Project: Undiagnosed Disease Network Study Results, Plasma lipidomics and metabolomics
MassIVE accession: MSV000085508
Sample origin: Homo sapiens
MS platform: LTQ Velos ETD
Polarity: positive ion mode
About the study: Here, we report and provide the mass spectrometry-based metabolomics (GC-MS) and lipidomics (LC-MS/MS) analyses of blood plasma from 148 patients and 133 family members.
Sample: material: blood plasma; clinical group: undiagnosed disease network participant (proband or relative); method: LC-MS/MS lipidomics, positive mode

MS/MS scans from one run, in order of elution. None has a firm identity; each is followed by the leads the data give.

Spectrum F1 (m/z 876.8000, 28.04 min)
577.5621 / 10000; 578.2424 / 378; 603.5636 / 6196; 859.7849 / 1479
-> The ion is C55H106NO6+. This scan alone may not settle the call.

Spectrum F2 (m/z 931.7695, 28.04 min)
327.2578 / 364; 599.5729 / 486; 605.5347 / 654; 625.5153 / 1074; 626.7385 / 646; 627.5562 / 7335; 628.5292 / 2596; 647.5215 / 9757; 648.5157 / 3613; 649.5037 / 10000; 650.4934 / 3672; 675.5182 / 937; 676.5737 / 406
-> The ion is C59H104NaO6+. This scan alone may not settle the call.

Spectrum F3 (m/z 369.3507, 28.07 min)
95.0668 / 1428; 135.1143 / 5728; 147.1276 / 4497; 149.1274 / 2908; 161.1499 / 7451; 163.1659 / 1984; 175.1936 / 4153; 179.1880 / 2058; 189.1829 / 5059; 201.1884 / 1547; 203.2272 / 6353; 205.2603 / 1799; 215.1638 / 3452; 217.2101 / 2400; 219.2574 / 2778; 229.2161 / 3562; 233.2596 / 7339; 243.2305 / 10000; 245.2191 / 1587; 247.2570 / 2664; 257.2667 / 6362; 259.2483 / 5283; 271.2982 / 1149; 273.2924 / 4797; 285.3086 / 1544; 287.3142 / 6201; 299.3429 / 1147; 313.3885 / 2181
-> Tentative composition C27H45+. This scan alone may not settle the call. Some main peaks are unassigned, so the spectrum may be mixed.

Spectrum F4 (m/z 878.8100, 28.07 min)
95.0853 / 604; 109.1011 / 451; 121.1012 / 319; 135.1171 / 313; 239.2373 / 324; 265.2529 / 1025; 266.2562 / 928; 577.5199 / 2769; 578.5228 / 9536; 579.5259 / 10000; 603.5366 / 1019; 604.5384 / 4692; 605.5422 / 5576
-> Tentative composition C55H106NO6+. What was isolated is the M+2 isotope of that ion.

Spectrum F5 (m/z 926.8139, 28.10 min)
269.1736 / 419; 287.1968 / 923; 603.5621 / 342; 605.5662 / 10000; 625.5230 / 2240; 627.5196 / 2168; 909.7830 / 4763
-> Tentative composition C59H108NO6+. This scan alone may not settle the call. (p = 0.88).
Peak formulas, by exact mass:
627.5196 C40H69NO4+•
605.5662 C43H73O+
269.1736 C15H25O4+

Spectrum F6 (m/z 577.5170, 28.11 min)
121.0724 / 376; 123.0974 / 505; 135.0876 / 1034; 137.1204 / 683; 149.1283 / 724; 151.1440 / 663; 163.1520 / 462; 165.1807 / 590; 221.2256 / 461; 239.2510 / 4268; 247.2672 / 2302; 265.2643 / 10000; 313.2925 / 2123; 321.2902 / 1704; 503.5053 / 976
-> The ion is C37H69O4+. This scan alone may not settle the call.

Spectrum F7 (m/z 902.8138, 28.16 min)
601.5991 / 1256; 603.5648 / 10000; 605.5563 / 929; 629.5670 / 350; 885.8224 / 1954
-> The ion is C57H108NO6+. Some main peaks are unassigned, so the spectrum may be mixed.

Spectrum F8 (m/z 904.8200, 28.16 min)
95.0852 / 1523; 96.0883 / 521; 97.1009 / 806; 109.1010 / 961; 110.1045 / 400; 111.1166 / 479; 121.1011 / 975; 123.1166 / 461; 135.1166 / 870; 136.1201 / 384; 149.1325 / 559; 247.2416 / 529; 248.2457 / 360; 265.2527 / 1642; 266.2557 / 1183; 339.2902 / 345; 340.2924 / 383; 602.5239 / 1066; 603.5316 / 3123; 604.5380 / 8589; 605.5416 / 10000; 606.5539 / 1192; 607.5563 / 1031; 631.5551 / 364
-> Tentative composition C57H108NO6+. What was isolated is the M+2 isotope of that ion.

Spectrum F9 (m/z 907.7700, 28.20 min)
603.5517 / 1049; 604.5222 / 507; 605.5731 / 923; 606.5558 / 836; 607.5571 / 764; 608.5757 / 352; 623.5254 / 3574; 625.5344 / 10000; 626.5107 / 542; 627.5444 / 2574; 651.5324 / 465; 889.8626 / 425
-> The ion is C57H104NaO6+. This scan alone may not settle the call.

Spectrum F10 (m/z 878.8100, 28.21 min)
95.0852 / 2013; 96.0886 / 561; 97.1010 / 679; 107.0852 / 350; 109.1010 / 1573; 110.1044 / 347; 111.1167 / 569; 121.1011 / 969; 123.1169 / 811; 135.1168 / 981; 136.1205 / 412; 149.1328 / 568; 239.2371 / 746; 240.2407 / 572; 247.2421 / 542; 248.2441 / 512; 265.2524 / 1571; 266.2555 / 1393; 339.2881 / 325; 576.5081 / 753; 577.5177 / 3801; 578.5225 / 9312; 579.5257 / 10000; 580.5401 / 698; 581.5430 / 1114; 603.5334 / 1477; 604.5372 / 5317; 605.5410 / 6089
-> Tentative composition C55H106NO6+. What was isolated is the M+2 isotope of that ion.

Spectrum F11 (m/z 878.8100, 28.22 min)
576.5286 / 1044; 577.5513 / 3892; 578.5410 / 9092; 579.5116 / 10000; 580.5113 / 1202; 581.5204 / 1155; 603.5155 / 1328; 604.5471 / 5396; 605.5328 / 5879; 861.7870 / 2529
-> Tentative composition C55H106NO6+. What was isolated is the M+2 isotope of that ion.

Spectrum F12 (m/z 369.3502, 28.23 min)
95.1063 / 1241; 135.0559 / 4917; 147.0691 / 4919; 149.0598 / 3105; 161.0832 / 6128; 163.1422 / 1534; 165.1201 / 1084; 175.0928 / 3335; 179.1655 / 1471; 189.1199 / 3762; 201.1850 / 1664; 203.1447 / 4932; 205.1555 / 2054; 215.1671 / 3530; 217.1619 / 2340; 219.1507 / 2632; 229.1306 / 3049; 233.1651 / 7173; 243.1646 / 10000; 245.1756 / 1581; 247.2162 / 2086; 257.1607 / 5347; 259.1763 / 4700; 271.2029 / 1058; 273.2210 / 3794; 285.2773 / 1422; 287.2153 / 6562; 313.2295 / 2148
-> Tentative composition C27H45+. This scan alone may not settle the call. Some main peaks are unassigned, so the spectrum may be mixed.

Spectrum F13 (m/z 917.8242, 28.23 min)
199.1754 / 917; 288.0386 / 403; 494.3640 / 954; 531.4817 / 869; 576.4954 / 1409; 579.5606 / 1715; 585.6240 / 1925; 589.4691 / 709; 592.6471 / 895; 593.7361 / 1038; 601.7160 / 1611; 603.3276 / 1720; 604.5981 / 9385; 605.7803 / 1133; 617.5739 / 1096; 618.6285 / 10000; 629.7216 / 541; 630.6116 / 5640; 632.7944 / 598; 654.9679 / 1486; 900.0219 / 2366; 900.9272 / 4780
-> Tentative composition C57H109N2O6+. Another ion of the same compound would help confirm this.

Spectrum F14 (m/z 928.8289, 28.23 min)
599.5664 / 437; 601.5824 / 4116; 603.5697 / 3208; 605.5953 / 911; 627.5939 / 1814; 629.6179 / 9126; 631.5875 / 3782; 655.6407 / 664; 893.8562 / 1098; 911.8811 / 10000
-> Tentative composition C59H110NO6+. This scan alone may not settle the call.

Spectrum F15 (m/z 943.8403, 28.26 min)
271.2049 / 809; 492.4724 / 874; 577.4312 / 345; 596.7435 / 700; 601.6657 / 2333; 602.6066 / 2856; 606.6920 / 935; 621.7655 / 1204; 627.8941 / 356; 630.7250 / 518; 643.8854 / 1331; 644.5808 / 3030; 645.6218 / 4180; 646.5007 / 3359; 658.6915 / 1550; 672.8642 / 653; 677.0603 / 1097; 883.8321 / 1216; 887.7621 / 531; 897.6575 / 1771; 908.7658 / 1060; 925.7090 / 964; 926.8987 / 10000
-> Tentative composition C59H111N2O6+. Another ion of the same compound would help confirm this.
